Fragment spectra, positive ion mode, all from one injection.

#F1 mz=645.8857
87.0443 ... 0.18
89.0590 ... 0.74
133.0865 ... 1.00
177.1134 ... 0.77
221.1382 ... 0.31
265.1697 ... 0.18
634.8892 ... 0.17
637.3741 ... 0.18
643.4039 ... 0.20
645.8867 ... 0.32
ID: Fragments with one fitting formula: 89.0590 C4H9O2+, 87.0443 C4H7O2+. Possible markers: 89.0590 (polyethylene glycol unit). RT 3.6 min.

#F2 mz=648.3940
89.0595 ... 0.70 C4H9O2+
133.0858 ... 1.00
177.1123 ... 0.78
199.1237 ... 0.29
221.1372 ... 0.24 C10H21O5+
243.1507 ... 0.18
265.1637 ... 0.19 C12H25O6+
645.8854 ... 0.42
646.3831 ... 0.21
646.8898 ... 0.20
ID: Best ion formula, uncertain: C32H58NO12+. This scan alone may not settle the call. RT 3.7 min.

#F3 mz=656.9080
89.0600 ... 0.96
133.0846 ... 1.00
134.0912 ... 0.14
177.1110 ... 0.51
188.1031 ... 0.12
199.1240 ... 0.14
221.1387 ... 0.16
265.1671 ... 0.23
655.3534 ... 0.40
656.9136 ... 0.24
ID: Fragments with one fitting formula: 89.0600 C4H9O2+. Possible markers: 89.0600 (polyethylene glycol unit). RT 3.7 min.

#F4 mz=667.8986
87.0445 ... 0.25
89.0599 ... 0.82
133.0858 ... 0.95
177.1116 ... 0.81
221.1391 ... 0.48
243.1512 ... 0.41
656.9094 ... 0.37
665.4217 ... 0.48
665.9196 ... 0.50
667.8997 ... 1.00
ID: Fragments with one fitting formula: 89.0599 C4H9O2+, 87.0445 C4H7O2+. Possible markers: 89.0599 (polyethylene glycol unit). RT 3.7 min.

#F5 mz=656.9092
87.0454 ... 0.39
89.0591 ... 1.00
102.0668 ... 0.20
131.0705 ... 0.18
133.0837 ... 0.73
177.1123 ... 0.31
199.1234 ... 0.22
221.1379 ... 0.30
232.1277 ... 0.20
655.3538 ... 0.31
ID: Fragments with one fitting formula: 131.0705 C6H11O3+, 89.0591 C4H9O2+. Possible markers: 89.0591 (polyethylene glycol unit). RT 3.7 min.

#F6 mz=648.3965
87.0445 ... 0.18 C4H7O2+
89.0590 ... 0.86 C4H9O2+
90.0632 ... 0.15
103.0385 ... 0.18 C4H7O3+
133.0847 ... 1.00
177.1101 ... 0.58
221.1380 ... 0.34 C10H21O5+
243.1489 ... 0.19
645.8825 ... 0.30
646.3887 ... 0.21
ID: Best ion formula, uncertain: C32H58NO12+. This scan alone may not settle the call. RT 3.7 min.

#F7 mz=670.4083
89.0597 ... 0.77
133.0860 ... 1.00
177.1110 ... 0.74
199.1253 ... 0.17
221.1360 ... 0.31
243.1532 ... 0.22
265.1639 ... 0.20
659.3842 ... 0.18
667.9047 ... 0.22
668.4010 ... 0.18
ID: Fragments with one fitting formula: 89.0597 C4H9O2+. Possible markers: 89.0597 (polyethylene glycol unit). RT 3.7 min.

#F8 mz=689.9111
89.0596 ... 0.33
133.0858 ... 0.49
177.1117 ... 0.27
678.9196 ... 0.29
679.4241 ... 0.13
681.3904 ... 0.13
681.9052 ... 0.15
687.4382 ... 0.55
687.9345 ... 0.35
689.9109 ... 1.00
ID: Fragments with one fitting formula: 89.0596 C4H9O2+. Possible markers: 89.0596 (polyethylene glycol unit). RT 3.7 min.

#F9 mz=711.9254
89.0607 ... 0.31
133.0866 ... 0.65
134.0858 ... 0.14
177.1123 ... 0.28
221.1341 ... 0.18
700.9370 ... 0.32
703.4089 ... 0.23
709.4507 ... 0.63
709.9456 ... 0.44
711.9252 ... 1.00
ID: Not annotated. RT 3.7 min.

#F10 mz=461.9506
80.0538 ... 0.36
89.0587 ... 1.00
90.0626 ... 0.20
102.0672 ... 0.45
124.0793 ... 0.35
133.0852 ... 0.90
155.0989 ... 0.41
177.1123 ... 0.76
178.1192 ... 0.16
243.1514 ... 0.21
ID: Fragments with one fitting formula: 89.0587 C4H9O2+. Possible markers: 89.0587 (polyethylene glycol unit). RT 3.7 min.

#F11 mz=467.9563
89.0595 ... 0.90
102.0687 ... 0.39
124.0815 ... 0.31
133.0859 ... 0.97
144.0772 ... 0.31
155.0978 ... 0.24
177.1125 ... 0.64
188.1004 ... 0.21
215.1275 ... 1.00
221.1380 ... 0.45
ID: Fragments with one fitting formula: 89.0595 C4H9O2+. Possible markers: 89.0595 (polyethylene glycol unit). RT 3.7 min.

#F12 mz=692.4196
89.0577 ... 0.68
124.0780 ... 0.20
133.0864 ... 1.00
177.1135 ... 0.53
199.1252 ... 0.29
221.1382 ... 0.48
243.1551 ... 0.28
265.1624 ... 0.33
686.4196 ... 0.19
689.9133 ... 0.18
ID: Best ion formula, uncertain: C34H62NO13+. This scan alone may not settle the call. RT 3.7 min.

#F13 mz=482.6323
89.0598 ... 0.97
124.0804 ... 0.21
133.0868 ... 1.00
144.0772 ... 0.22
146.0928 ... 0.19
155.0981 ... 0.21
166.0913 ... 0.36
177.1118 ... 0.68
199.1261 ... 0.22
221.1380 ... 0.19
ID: Fragments with one fitting formula: 89.0598 C4H9O2+. Possible markers: 89.0598 (polyethylene glycol unit). RT 3.7 min.

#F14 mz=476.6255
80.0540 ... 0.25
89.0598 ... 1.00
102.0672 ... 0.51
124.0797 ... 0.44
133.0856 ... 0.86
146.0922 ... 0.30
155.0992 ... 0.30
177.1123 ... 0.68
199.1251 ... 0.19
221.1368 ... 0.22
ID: Fragments with one fitting formula: 89.0598 C4H9O2+. Possible markers: 89.0598 (polyethylene glycol unit). RT 3.7 min.

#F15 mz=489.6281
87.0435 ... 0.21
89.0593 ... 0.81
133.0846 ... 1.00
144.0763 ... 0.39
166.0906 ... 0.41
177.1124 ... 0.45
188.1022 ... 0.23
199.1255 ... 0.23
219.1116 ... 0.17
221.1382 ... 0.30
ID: Fragments with one fitting formula: 89.0593 C4H9O2+, 87.0435 C4H7O2+. Possible markers: 89.0593 (polyethylene glycol unit). RT 3.7 min.

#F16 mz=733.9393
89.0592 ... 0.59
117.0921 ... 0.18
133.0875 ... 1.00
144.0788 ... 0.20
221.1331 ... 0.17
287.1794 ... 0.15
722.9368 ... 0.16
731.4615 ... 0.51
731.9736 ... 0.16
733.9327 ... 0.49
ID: Fragments with one fitting formula: 89.0592 C4H9O2+. Possible markers: 89.0592 (polyethylene glycol unit). RT 3.7 min.

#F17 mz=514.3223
89.0599 ... 0.59 C4H9O2+
133.0855 ... 0.41
177.1113 ... 0.24
215.1271 ... 1.00 C11H19O4+
216.1321 ... 0.17
221.1390 ... 0.17 C10H21O5+
479.2868 ... 0.24 C23H43O10+ loss of H2O + NH3
497.3015 ... 0.27
511.6151 ... 0.16
514.3240 ... 0.35 precursor
ID: Ion C23H48NO11+, likely [M+NH4]+ of C23H44O11; structure open. RT 3.8 min.
Possible structures for C23H44O11 [M+NH4]+ (probability): O=C(O)CCCCCCCC(=O)OCCOCCOCCOCCOCCOCCOCCO (in silico): 0.18; not listed: 0.82

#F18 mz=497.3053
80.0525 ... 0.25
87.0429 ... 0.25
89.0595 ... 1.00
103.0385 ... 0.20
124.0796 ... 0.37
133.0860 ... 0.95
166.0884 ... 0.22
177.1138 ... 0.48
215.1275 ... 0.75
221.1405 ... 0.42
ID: Fragments with one fitting formula: 103.0385 C4H7O3+, 89.0595 C4H9O2+, 87.0429 C4H7O2+. Possible markers: 89.0595 (polyethylene glycol unit). RT 3.8 min.

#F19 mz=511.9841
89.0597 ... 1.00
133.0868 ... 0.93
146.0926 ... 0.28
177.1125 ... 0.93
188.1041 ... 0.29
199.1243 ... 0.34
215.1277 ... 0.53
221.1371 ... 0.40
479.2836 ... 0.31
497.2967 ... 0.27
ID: Fragments with one fitting formula: 89.0597 C4H9O2+. Possible markers: 89.0597 (polyethylene glycol unit). RT 3.8 min.

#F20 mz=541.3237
89.0600 ... 0.86 C4H9O2+
133.0856 ... 1.00
166.0906 ... 0.25
177.1119 ... 0.57
188.1016 ... 0.23
215.1280 ... 0.71 C11H19O4+
216.1334 ... 0.20
221.1381 ... 0.22 C10H21O5+
254.1424 ... 0.23
523.3060 ... 0.22
ID: Ion C25H49O12+, likely [M+H]+ of C25H48O12; structure open. This scan alone may not settle the call. RT 3.8 min.
Possible structures for C25H48O12 [M+H]+ (probability): O=C(O)CCCCCCCC(=O)OCCOCCOCCOCCOCCOCCOCCOCCO (in silico): 0.15; not listed: 0.85

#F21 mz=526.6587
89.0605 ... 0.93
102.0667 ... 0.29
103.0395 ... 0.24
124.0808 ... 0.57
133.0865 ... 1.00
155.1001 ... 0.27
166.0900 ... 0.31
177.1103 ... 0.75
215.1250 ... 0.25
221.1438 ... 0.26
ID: Fragments with one fitting formula: 103.0395 C4H7O3+, 89.0605 C4H9O2+. Possible markers: 89.0605 (polyethylene glycol unit). RT 3.8 min.

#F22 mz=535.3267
80.0537 ... 0.22
87.0442 ... 0.32 C4H7O2+
89.0598 ... 0.94
124.0789 ... 0.33
133.0860 ... 1.00
146.0948 ... 0.32
155.0980 ... 0.45
177.1124 ... 0.79
221.1389 ... 0.42
533.2565 ... 0.29
ID: Best ion formula, uncertain: C30H47O8+. This scan alone may not settle the call. RT 3.8 min.

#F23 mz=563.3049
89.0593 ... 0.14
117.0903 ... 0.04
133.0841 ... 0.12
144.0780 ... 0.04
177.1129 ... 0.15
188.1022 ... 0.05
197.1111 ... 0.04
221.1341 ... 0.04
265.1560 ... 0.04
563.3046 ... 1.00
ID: Best ion formula, uncertain: C27H47O12+. This scan alone may not settle the call. RT 3.8 min.

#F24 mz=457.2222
95.0489 ... 0.22 C6H7O+
209.0939 ... 0.09
227.1814 ... 0.10
307.2027 ... 0.11
351.1934 ... 0.24 C23H27O3+
361.1787 ... 0.12 C24H25O3+ loss of C2H8O4
369.2090 ... 0.11
421.1959 ... 0.10
439.2103 ... 0.14 C26H31O6+ loss of H2O
457.2216 ... 1.00 precursor
ID: Ion C26H33O7+, likely [M+H]+ of C26H32O7; structure open. RT 3.9 min.
Possible structures for C26H32O7 [M+H]+ (probability): Berkeleydione, C=C1C2(C)CC3C(C)=C4CC(=O)OC(C)(C)C4=CCC3(C)C1(C(=O)OC)C(=O)C(C)(O)C2=O: 0.15; CC(=O)OC1CCC2(C=O)C3CCC4(C)C(c5ccc(=O)oc5)CC5OC54C3CCC2(O)C1: 0.10; CC(=O)OC1C(c2ccc(=O)oc2)C2(C)CCC3C(CCC4CC(O)CCC43C=O)C23OC13: 0.09; not listed: 0.66

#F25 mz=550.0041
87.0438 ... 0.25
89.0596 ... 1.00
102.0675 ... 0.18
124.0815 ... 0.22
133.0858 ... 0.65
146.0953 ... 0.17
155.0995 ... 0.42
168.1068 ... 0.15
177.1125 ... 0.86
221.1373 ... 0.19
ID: Fragments with one fitting formula: 146.0953 C10H12N+, 89.0596 C4H9O2+, 87.0438 C4H7O2+. Possible markers: 89.0596 (polyethylene glycol unit). RT 3.9 min.

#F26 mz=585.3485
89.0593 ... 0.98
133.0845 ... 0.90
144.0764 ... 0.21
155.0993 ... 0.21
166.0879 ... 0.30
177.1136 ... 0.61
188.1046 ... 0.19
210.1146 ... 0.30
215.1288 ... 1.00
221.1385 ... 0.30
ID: Best ion formula, uncertain: C27H53O13+. This scan alone may not settle the call. RT 3.9 min.

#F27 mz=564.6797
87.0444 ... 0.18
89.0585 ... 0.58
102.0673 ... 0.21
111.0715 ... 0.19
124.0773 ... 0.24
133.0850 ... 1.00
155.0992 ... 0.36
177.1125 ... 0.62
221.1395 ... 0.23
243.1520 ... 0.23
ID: Fragments with one fitting formula: 87.0444 C4H7O2+. RT 3.9 min.

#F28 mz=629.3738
89.0585 ... 0.16 C4H9O2+
133.0844 ... 0.16
177.1099 ... 0.10
215.1270 ... 1.00 C11H19O4+
216.1318 ... 0.09
259.1500 ... 0.18
303.1770 ... 0.17
304.1866 ... 0.10
347.2018 ... 0.14
611.3665 ... 0.30
ID: Ion C29H57O14+, likely [M+H]+ of C29H56O14; structure open. This scan alone may not settle the call. RT 3.9 min.
Possible structures for C29H56O14 [M+H]+ (probability): C#CCOCCOCCOCCOCCOCCOCCOCCOCCOCCOCCOCCOCCOCCO: 0.35; not listed: 0.65

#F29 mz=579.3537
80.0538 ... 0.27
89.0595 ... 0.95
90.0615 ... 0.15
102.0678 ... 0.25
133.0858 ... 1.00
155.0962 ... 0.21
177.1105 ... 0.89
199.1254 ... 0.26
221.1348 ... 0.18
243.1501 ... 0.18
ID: Best ion formula, uncertain: C32H51O9+. This scan alone may not settle the call. RT 3.9 min.

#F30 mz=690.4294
133.0859 ... 0.24
177.1123 ... 0.07
215.1263 ... 0.92 C11H19O4+
259.1541 ... 0.07 C13H23O5+
303.1814 ... 0.08
347.2115 ... 0.06
655.3887 ... 0.09 C31H59O14+ loss of H2O + NH3
673.3998 ... 0.13 C31H61O15+ loss of NH3
674.3997 ... 0.09
690.4301 ... 1.00 precursor
ID: Ion C31H64NO15+, likely [M+NH4]+ of C31H60O15; structure open. RT 3.9 min.
Possible structures for C31H60O15 [M+NH4]+ (probability): O=C(O)CCCCCCCC(=O)OCCOCCOCCOCCOCCOCCOCCOCCOCCOCCOCCO (in silico): 0.19; not listed: 0.81

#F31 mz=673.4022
87.0453 ... 0.08
133.0840 ... 0.18
215.1267 ... 1.00 C11H19O4+
216.1348 ... 0.12
259.1580 ... 0.17
303.1801 ... 0.15 C15H27O6+
331.1846 ... 0.09
595.2260 ... 0.10
655.4042 ... 0.27
657.3953 ... 0.10
ID: Best ion formula, uncertain: C31H61O15+. This scan alone may not settle the call. RT 3.9 min.

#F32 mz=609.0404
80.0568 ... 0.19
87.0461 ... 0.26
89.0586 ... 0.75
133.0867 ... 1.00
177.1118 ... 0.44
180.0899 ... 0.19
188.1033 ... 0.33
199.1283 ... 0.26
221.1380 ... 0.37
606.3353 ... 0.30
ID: Fragments with one fitting formula: 89.0586 C4H9O2+. Possible markers: 89.0586 (polyethylene glycol unit). RT 3.9 min.

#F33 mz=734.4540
89.0600 ... 0.11 C4H9O2+
133.0853 ... 0.08
177.1118 ... 0.07
215.1273 ... 0.80 C11H19O4+
216.1336 ... 0.08
259.1541 ... 0.17 C13H23O5+
303.1794 ... 0.20 C15H27O6+
347.1957 ... 0.08
717.4387 ... 0.15
734.4564 ... 1.00 precursor
ID: Ion C33H68NO16+, likely [M+NH4]+ of C33H64O16; structure open. This scan alone may not settle the call. RT 4.0 min.
Possible structures for C33H64O16 [M+NH4]+ (probability): O=C(O)CCCCCCCC(=O)OCCOCCOCCOCCOCCOCCOCCOCCOCCOCCOCCOCCO (in silico): 0.16; not listed: 0.84

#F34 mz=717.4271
87.0421 ... 0.09
89.0599 ... 0.08 C4H9O2+
133.0849 ... 0.22
197.1146 ... 0.08
215.1272 ... 1.00 C11H19O4+
259.1549 ... 0.35 C13H23O5+
260.1600 ... 0.11
303.1840 ... 0.11
699.4124 ... 0.12 C33H63O15+ loss of H2O
717.4230 ... 0.14 precursor
ID: Ion C33H65O16+, likely [M+H]+ of C33H64O16; structure open. This scan alone may not settle the call. RT 4.0 min.
Possible structures for C33H64O16 [M+H]+ (probability): O=C(O)CCCCCCCC(=O)OCCOCCOCCOCCOCCOCCOCCOCCOCCOCCOCCOCCO (in silico): 0.07; O=C(CCCCCCCC(=O)OCCOCCOCCOCCOCCOCCO)OCCOCCOCCOCCOCCOCCO (in silico): 0.03; not listed: 0.90

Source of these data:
Source: Homo sapiens
Instrument: maXis
Study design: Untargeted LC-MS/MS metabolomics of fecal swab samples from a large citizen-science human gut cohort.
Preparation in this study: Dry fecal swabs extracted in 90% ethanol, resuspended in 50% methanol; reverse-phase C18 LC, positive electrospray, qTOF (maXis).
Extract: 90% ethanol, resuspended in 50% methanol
Clinical group: healthy
Material: feces
Project: AmericanGut3K dataset
